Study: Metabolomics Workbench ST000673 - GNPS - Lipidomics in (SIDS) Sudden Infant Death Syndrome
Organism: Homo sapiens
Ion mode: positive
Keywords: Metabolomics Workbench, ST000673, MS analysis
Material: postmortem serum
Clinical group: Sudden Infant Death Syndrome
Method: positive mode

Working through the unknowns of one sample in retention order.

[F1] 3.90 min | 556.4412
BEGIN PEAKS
'556.4417' '100' = C28H62NO9+ (precursor)
'371.2280' '29' = C16H35O9+
'539.4153' '10' = C28H59O9+ loss of NH3
'133.0861' '5' = C6H13O3+
'89.0603' '4' = C4H9O2+
'177.1094' '4'
'221.1365' '3'
'521.4188' '2'
'327.2022' '2' = C14H31O8+
'283.1644' '1'
'265.1645' '1'
'309.1882' '1'
'413.2651' '1'
'405.3088' '1'
END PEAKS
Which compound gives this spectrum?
[M+NH4]+ of C28H58O9; a weak lead is Octaethylene glycol monododecyl ether, CCCCCCCCCCCCOCCOCCOCCOCCOCCOCCOCCOCCO or something close to it. Likely class: Organooxygen compounds. Confidence 0.51.
Structure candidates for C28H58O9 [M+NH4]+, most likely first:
- Octaethylene glycol monododecyl ether, CCCCCCCCCCCCOCCOCCOCCOCCOCCOCCOCCOCCO: 0.41
- something else: 0.59

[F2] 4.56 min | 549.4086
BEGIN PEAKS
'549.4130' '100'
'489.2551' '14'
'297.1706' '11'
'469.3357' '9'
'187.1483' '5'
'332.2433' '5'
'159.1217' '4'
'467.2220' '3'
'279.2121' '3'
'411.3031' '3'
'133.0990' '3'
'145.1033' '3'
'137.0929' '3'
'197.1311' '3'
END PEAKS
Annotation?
No annotation.

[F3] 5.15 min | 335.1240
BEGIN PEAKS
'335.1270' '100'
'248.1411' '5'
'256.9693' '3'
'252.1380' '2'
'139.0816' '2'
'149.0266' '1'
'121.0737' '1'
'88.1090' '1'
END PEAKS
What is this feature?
Ion formula C19H20NaO4+; adduct and structure open. This ion alone may not settle the call.

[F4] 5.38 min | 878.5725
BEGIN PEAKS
'601.5170' '100' = C39H69O4+
'878.5742' '20' = C45H85NO13P+ (precursor)
'861.5472' '14' = C45H82O13P+ loss of NH3
'723.5335' '2'
END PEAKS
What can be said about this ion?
C45H85NO13P+; most likely C45H81O13P as [M+NH4]+. No structure assigned. Likely class: Glycerophospholipids. Confidence 0.82.

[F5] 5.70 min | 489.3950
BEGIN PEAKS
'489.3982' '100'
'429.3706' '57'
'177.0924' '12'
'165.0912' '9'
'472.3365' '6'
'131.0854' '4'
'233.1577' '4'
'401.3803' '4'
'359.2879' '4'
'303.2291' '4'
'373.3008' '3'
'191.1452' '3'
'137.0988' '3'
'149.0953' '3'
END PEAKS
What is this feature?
Small ions: 131.0854 C10H11+.

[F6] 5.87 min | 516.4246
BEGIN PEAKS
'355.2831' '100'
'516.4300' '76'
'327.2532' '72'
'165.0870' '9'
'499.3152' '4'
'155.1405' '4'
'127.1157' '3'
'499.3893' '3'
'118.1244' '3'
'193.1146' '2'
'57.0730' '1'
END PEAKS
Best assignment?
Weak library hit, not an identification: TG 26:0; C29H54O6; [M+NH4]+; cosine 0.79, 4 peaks. Ranked ion formulas (unconfirmed): C29H58NO6+ (score 0.47, explains 61%).

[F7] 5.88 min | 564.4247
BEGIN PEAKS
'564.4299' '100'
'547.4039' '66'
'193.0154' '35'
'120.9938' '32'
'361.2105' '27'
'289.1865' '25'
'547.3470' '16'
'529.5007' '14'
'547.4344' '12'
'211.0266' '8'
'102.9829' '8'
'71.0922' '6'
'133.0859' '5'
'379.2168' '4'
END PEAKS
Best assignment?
Ion formula C30H62NO6S+; adduct and structure open.

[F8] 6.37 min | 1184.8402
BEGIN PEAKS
'804.5480' '100'
'758.5735' '99'
'1184.8353' '84' = C62H110N11O11+ (precursor)
'805.5463' '60'
'782.5659' '48'
'828.5598' '36'
'783.5595' '32'
'780.5358' '17'
'782.5988' '16'
'782.5372' '16'
'828.5379' '16'
'184.0723' '15' = C7H10N3O3+
'830.5726' '15'
'783.5959' '14'
END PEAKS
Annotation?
[M+H]+ of C62H109N11O11; a weak lead is CC=CCC(C)C=C1C(=O)NC(CC)C(=O)N(C)CC(=O)N(C)C(CC(C)C)C(=O)NC(C(C)C)C(=O)N(C)C(CC(C)C)C(=O)NC(C)C(=O)NC(C)C(=O)N(C)C(CC(C)C)C(=O)N(C)C(CC(C)C)C(=O)N(C)C(C(C)C)C(=O)N1C or something close to it. Confidence 0.51.

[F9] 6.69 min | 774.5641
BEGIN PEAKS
'385.2742' '100' = C25H37O3+
'390.2775' '53'
'633.5245' '32'
'508.2823' '8'
'184.0732' '7' = C5H15NO4P+
'756.5344' '4'
'292.3017' '3'
'185.0771' '2'
'305.2832' '2'
'464.3148' '2'
'772.0706' '1'
'354.2798' '1'
END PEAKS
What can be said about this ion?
Tentatively the lipid PS O-36:2 (C42H80NO9P, [M+H]+). Confidence 0.65.

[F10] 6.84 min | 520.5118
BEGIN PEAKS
'520.5118' '100' = C34H66NO2+ (precursor)
'264.2686' '66' = C18H34N+
'236.2350' '18'
'282.2804' '10' = C18H36NO+
'502.4939' '8'
'490.4970' '5' = C33H64NO+ loss of CH2O
'252.2676' '4' = C17H34N+
'254.2449' '3'
'256.2583' '2'
'250.2571' '2'
'503.3039' '1'
'224.2393' '1'
'236.2600' '1'
END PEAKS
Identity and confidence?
Likely the lipid Cer 34:1;O2 (C34H67NO3, [M+H-H2O]+). Confidence 0.71.

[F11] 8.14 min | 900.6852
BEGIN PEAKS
'900.6840' '100' = C54H95NO7P+ (precursor)
'184.0734' '12' = C5H15NO4P+
'813.6835' '12'
END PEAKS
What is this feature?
Tentatively the lipid PC O-46:8 (C54H94NO7P, [M+H]+). Confidence 0.68.

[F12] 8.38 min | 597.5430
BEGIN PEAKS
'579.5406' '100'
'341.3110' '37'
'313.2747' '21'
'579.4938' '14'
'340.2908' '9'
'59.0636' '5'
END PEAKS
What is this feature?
Ion formula probably C37H73O5+. This ion alone may not settle the call.

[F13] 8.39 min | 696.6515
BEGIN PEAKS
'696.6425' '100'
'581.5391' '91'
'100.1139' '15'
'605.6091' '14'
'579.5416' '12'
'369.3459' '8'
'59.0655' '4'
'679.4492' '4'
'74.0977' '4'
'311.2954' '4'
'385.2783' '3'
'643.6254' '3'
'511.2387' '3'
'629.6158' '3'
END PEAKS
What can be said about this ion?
Ranked ion formulas (unconfirmed): C43H86NO5+ (score 0.31, explains 35%).

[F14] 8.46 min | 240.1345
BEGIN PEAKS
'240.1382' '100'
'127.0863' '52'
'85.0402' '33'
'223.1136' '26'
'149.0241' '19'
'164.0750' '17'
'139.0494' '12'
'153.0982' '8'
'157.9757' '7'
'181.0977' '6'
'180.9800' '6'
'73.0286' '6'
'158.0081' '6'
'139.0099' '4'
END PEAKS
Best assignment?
Small ions: 139.0494 C6H7N2O2+, 85.0402 C3H5N2O+, 73.0286 C3H5O2+.

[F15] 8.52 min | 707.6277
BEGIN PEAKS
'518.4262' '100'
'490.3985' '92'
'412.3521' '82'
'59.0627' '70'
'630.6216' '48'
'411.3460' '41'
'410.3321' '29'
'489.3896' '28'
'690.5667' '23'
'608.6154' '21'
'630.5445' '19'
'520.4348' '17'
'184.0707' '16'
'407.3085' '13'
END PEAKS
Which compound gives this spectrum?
Ion formula C43H83N2O5+; adduct and structure open. This ion alone may not settle the call.
